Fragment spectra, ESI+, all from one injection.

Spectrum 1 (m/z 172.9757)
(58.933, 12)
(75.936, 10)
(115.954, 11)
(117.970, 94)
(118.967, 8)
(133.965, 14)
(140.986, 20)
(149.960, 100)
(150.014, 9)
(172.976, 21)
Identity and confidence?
Reads as inorganic or metal-containing ion. Retention time: 16 s.

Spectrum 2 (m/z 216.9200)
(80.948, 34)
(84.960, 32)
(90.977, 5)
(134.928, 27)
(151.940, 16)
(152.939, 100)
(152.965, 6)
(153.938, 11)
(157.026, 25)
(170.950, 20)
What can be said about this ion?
Reads as inorganic or metal-containing ion. Retention time: 17 s.

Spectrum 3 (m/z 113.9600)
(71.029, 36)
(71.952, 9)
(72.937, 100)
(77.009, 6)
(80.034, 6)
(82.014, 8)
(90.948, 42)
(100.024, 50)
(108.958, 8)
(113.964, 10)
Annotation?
Reads as inorganic or metal-containing ion. A better scan would help confirm this. Retention time: 17 s.

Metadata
MS platform: Q Exactive
This injection: method: C18 reverse phase, positive mode, Q Exactive; material: six sulfonamide standard mix; run type: standard
Data set: ONR Primary - Stool
Accession: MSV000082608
